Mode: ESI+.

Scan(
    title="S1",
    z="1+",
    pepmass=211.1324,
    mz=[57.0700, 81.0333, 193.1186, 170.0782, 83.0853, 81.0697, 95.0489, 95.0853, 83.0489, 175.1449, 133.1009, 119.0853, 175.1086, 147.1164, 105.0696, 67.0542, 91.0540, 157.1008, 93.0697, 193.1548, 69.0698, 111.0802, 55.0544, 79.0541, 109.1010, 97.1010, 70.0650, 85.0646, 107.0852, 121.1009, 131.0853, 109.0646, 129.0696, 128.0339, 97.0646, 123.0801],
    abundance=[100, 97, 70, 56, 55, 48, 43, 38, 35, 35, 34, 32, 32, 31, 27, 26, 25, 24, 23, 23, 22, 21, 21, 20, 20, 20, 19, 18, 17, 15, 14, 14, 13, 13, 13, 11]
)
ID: Precursor loses 3 H2O to 157.1008, CH2O2 + H2O to 147.1164. By mass alone: 133.1009 C10H13+, 95.0853 C7H11+, 95.0489 C6H7O+, 83.0853 C6H11+, 83.0489 C5H7O+, 81.0697 C6H9+, 81.0333 C5H5O+, 57.0700 C4H9+. No formula scored well. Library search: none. RT 5 s.

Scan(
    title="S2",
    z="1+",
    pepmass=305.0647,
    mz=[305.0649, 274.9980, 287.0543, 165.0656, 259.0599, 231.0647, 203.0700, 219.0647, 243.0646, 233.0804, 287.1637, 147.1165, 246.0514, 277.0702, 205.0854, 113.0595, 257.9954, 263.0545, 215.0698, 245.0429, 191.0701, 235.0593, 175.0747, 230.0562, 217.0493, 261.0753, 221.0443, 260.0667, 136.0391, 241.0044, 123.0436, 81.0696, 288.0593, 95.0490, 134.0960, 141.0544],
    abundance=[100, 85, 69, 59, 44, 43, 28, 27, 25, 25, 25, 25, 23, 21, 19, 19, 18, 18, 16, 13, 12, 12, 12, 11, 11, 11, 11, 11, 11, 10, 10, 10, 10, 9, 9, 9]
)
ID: Precursor loses H2O to 287.0543, CH2O2 to 259.0599, C2H2O3 to 231.0647, C3H2O3 to 219.0647. C15H13O7+; most likely C15H12O7 as [M+H]+. No structure assigned. RT 7 s.

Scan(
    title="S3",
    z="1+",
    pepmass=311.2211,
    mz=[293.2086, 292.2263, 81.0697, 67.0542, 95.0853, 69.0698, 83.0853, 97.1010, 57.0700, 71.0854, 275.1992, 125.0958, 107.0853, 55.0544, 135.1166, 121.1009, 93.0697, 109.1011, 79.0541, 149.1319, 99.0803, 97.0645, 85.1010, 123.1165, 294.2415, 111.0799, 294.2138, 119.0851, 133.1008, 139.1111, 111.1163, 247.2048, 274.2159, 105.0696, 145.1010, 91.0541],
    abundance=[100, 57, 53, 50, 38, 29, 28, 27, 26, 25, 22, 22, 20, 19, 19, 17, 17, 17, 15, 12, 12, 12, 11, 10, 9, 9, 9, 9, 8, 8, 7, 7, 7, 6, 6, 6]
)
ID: Precursor loses 2 H2O to 275.1992. Composition C18H31O4+; not identified further. RT 8 s.

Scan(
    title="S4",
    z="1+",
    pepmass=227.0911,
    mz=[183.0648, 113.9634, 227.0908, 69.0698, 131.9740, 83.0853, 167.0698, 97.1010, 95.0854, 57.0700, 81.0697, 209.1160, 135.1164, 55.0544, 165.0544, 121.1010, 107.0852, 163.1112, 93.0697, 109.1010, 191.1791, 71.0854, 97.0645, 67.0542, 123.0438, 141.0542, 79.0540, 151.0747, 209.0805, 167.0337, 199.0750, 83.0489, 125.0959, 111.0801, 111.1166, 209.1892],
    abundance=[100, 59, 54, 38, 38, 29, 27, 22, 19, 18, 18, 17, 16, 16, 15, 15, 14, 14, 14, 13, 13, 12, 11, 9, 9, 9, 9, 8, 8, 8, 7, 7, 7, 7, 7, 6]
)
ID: Precursor loses C2H4O2 to 167.0698. C11H15O5+; most likely C11H14O5 as [M+H]+. No structure assigned. RT 8 s.

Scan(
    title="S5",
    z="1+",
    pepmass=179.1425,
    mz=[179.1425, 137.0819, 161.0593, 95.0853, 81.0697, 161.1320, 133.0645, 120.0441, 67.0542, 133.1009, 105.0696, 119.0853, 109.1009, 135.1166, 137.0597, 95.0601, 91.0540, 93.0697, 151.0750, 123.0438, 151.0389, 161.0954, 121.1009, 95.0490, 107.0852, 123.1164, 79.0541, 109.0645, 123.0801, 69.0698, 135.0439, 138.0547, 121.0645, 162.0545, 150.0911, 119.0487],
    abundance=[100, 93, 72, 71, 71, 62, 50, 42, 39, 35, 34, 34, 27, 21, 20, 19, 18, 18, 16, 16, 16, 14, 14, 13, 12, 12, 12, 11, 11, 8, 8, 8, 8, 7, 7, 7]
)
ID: Precursor loses H2O to 161.1320, C2H6O to 133.1009, C4H8 to 123.0801. Composition C12H19O+; not identified further. RT 9 s.

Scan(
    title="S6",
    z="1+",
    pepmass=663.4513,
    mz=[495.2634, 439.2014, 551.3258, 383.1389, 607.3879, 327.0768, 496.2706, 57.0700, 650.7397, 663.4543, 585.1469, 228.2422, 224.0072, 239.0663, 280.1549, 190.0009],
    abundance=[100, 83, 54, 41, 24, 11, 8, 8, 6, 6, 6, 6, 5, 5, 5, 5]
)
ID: Precursor loses C4H8 to 607.3879. [M+H]+ of C42H63O4P; probably Tris(2,4-di-tert-butylphenyl)phosphate, CC(C)(C)c1ccc(OP(=O)(Oc2ccc(C(C)(C)C)cc2C(C)(C)C)Oc2ccc(C(C)(C)C)cc2C(C)(C)C)c(C(C)(C)C)c1 or a near isomer. Class: Organic phosphoric acids and derivatives. RT 11 s.
Possible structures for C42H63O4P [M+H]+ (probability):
  Tris(2,4-di-tert-butylphenyl)phosphate, CC(C)(C)c1ccc(OP(=O)(Oc2ccc(C(C)(C)C)cc2C(C)(C)C)Oc2ccc(C(C)(C)C)cc2C(C)(C)C)c(C(C)(C)C)c1, p=0.30
  tris(3,5-ditert-butylphenyl) phosphate, CC(C)(C)c1cc(OP(=O)(Oc2cc(C(C)(C)C)cc(C(C)(C)C)c2)Oc2cc(C(C)(C)C)cc(C(C)(C)C)c2)cc(C(C)(C)C)c1, p=0.05
  tris[2-(2,4,4-trimethylpentan-2-yl)phenyl] phosphate, CC(C)(C)CC(C)(C)c1ccccc1OP(=O)(Oc1ccccc1C(C)(C)CC(C)(C)C)Oc1ccccc1C(C)(C)CC(C)(C)C, p=0.05
  none of these, p=0.60

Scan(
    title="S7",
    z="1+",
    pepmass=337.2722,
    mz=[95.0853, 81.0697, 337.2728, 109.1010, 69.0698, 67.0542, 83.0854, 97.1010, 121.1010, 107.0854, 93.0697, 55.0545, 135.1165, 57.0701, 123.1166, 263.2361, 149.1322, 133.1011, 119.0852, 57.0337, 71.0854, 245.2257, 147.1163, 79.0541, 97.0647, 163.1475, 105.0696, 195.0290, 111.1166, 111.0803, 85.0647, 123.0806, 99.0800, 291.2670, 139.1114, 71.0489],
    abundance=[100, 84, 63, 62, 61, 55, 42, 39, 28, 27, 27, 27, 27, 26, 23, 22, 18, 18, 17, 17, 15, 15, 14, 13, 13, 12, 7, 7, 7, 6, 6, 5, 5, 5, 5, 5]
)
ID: A weak lead: MG 18:2, C21H38O4, [M+H-H2O]+. RT 11 s.

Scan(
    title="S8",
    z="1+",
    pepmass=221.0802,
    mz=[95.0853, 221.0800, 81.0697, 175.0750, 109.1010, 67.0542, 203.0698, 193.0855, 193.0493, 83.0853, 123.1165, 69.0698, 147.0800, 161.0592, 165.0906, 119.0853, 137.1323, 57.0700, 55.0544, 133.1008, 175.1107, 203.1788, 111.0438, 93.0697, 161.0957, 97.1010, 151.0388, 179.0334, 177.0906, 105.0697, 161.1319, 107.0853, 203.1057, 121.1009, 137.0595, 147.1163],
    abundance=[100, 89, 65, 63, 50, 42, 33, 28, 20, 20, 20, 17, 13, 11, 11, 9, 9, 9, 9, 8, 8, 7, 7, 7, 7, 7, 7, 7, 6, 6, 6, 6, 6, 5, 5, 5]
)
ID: Precursor loses H2O to 203.0698, CO to 193.0855, C2H4 to 193.0493, CH2O2 to 175.0750. Composition C12H13O4+; not identified further. May be an in-source fragment. RT 12 s.

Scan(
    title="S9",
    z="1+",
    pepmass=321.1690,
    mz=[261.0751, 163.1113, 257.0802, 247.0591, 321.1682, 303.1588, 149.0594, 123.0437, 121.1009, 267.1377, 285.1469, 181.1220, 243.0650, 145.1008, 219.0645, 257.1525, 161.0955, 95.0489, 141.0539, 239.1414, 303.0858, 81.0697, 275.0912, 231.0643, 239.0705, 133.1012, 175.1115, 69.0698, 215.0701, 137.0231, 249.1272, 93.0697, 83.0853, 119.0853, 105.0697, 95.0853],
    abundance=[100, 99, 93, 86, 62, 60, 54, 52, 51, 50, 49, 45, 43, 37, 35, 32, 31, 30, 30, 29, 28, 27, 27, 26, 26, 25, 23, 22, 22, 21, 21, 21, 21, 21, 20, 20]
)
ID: Precursor loses H2O to 303.1588, 2 H2O to 285.1469, 3 H2O to 267.1377, CH2O2 + H2O to 257.1525. C18H25O5+; most likely C18H24O5 as [M+H]+. No structure assigned. RT 13 s.

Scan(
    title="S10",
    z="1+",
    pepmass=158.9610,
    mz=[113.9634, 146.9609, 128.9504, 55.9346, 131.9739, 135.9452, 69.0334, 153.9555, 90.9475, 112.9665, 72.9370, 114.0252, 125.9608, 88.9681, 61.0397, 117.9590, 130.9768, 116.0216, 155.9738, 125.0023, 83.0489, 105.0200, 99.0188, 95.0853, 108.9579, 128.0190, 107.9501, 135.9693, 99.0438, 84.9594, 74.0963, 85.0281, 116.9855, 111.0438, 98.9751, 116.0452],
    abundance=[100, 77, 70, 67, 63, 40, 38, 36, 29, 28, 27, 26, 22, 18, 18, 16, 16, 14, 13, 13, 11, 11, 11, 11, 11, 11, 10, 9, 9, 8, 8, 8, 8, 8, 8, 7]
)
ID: Reads as inorganic or metal-containing ion. RT 14 s.

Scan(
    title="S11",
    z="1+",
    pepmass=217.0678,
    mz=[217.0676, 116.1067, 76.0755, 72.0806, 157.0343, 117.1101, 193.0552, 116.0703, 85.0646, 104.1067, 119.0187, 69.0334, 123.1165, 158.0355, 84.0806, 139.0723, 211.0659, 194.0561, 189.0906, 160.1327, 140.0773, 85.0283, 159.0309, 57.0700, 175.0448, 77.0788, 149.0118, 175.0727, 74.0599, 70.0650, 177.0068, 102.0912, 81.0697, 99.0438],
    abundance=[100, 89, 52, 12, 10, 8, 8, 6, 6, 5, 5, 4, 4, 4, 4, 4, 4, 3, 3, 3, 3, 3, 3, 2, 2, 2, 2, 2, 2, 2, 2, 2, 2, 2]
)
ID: Tentative composition C7H14NaO6+. This scan alone may not settle the call. RT 15 s.

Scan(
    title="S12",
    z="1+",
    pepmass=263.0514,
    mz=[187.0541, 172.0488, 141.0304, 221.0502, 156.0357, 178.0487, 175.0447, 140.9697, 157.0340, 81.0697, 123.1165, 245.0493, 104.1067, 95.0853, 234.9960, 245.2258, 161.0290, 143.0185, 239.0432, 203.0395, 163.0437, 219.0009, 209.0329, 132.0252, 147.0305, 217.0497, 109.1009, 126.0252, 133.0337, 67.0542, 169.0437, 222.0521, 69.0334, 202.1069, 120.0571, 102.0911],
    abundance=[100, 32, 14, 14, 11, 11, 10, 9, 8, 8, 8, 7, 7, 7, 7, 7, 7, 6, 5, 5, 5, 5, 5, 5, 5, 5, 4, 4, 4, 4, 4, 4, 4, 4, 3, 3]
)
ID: By mass alone: 95.0853 C7H11+, 81.0697 C6H9+. No formula scored well. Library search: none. RT 16 s.

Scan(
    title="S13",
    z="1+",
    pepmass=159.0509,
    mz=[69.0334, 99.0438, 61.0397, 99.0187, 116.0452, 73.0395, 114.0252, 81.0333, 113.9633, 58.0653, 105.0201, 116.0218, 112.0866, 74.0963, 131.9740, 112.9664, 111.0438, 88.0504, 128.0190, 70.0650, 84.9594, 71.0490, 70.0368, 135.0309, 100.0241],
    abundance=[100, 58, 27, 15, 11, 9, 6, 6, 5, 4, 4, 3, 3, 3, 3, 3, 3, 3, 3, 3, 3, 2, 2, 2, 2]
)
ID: Precursor loses HNCO to 116.0452. C4H7N4O3+; most likely C4H6N4O3 as [M+H]+. No structure assigned. RT 16 s.

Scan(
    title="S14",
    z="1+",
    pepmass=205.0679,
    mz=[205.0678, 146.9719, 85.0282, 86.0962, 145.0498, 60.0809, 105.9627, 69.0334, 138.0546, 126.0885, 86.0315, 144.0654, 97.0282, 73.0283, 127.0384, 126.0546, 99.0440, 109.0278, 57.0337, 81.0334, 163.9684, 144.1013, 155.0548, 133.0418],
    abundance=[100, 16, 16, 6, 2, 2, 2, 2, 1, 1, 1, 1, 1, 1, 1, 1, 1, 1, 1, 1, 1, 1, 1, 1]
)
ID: By mass alone: 138.0546 C7H8NO2+, 126.0546 C6H8NO2+, 69.0334 C4H5O+. No formula scored well. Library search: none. RT 17 s.

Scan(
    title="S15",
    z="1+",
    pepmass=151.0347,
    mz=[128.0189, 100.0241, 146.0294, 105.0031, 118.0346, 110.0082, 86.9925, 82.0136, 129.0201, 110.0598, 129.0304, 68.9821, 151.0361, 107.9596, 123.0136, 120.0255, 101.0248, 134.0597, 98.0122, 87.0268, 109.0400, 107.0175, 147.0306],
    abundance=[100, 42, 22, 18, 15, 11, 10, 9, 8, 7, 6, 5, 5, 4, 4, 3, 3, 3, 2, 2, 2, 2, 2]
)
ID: Reads as magnesium adduct ion (MgC5H7N2O2+). RT 17 s.

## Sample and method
Sample origin: Alternaria
MS platform: Q Exactive
Sample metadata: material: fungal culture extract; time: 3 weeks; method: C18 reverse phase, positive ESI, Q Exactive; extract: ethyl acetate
Data set: Chemical and Genetic Fungal Diversity
